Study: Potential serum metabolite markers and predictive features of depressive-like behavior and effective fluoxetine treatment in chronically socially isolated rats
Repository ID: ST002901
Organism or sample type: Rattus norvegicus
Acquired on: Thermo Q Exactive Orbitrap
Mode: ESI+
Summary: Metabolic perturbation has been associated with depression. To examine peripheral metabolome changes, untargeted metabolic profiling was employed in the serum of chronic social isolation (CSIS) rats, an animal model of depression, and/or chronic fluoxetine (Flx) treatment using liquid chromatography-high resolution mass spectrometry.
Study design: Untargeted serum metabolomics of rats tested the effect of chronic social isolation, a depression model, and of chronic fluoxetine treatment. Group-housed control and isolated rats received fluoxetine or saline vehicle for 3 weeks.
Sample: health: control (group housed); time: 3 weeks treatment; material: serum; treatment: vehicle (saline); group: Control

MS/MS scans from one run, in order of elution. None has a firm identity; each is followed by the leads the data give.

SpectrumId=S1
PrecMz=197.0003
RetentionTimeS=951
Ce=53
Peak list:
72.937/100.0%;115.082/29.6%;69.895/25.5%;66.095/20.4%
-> Likely inorganic or metal-containing ion. Estimated probability 0.65.

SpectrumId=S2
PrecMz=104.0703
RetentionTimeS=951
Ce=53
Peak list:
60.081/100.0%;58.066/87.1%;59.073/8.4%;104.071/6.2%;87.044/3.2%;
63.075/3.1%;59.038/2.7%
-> Ion C4H10NO2+, likely [M+H]+ of C4H9NO2; structure open. Estimated probability 0.74. The spectrum may be mixed.
Peak assignments: 58.066 C3H8N+ loss of CH2O2 | 60.081 C3H10N+ loss of CO2 | 104.071 precursor

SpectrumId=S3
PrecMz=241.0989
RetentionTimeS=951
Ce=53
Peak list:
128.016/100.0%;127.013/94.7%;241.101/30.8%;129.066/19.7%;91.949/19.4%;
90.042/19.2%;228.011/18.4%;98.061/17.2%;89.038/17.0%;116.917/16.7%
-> No annotation.

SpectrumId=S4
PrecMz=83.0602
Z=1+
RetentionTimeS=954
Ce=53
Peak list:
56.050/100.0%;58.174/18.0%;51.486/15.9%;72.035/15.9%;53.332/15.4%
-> Ion formula C4H7N2+; adduct and structure open. This scan alone may not settle the call. Estimated probability 0.98.
Peak assignments: 56.050 C3H6N+ loss of HCN
Candidates for C4H6N2 [M+H]+, with the chance of each: 0.24 Fomepizole, Cc1cn[nH]c1 | 0.04 2-(aziridin-1-yl)acetonitrile, N#CCN1CC1 | 0.03 4-methylimidazole, Cc1cnc[nH]1 | 0.03 2-aminobut-3-enenitrile, C=CC(N)C#N | 0.66 not listed

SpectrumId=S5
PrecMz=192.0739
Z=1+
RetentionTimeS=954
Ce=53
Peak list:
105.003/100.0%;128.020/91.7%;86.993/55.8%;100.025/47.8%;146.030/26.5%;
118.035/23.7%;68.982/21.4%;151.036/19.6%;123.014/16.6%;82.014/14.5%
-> Ion formula C7H11N3NaO2+; adduct and structure open. Another ion of the same compound would help confirm this. Some main peaks are unassigned, so the spectrum may be mixed.

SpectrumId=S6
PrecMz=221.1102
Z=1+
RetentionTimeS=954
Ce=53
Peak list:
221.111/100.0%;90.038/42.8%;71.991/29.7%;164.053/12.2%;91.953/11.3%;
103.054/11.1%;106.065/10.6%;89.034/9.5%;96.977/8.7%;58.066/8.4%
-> [M+H]+ of C12H16N2S; probably Xylazine, Cc1cccc(C)c1NC1=NCCCS1 or a near isomer. Estimated probability 0.88.
Peak assignments: 58.066 C3H8N+ | 71.991 C2H2NS+ | 90.038 C3H8NS+ | 103.054 C8H7+ | 106.065 C7H8N+ | 164.053 C9H10NS+ loss of C3H7N | 221.111 precursor
Candidates for C12H16N2S [M+H]+, with the chance of each: 0.43 Xylazine, Cc1cccc(C)c1NC1=NCCCS1 | 0.57 not listed

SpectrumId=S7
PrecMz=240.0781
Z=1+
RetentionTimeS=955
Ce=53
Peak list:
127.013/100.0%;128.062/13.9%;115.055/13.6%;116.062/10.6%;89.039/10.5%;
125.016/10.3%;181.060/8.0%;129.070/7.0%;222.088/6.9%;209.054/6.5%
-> No annotation. The spectrum may be mixed.

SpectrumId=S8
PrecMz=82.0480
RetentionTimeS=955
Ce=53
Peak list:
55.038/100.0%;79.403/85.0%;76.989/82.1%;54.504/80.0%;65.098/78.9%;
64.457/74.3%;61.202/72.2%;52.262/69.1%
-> Ion formula C4H5N2+; adduct and structure open. What was isolated is the M+1 isotope of that ion.

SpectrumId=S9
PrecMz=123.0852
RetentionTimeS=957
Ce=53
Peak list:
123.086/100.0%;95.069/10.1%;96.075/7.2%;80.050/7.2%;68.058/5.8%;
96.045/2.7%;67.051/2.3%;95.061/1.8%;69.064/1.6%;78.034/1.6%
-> Losses from the precursor: HCN to 96.075.

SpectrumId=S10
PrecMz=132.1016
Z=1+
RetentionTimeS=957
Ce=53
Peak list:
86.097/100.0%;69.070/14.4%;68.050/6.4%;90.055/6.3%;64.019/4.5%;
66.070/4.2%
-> [M+H]+ of C6H13NO2; a weak lead is Leucine, CC(C)CC(N)C(=O)O or something close to it. Estimated probability 0.54.
Peak assignments: 68.050 C4H6N+ loss of C2H8O2 | 69.070 C5H9+ loss of CH5NO2 | 86.097 C5H12N+ loss of CH2O2 | 90.055 C3H8NO2+ loss of C3H6
Candidates for C6H13NO2 [M+H]+, with the chance of each: 0.54 Leucine, CC(C)CC(N)C(=O)O | 0.46 not listed

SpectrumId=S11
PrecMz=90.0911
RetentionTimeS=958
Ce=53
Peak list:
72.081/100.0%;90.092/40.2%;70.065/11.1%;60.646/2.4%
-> [M+H]+ of C4H11NO; best candidate, uncertain: Dimethylethanolamine, CN(C)CCO. Estimated probability 0.58. The spectrum may be mixed.
Peak assignments: 72.081 C4H10N+ loss of H2O | 90.092 precursor
Candidates for C4H11NO [M+H]+, with the chance of each: 0.58 Dimethylethanolamine, CN(C)CCO | 0.42 not listed

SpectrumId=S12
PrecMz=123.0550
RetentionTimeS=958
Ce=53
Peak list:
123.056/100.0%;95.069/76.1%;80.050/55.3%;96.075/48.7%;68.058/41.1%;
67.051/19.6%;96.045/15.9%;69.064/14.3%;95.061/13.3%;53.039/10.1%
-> Ion formula C6H7N2O+; adduct and structure open. The spectrum may be mixed.

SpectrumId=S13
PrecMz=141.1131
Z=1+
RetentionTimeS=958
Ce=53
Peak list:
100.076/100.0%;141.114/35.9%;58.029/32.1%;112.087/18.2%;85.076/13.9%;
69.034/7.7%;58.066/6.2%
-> Ion formula C6H13N4+; adduct and structure open. Some main peaks are unassigned, so the spectrum may be mixed.

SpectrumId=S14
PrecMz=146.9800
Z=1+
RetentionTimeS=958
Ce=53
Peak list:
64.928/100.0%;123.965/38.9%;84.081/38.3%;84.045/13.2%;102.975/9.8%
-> Likely inorganic or metal-containing ion. Estimated probability 0.80.

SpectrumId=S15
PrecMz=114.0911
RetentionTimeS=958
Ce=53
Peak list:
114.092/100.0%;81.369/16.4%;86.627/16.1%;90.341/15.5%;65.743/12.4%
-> Ion formula C6H12NO+; adduct and structure open. This scan alone may not settle the call. The spectrum may be mixed.
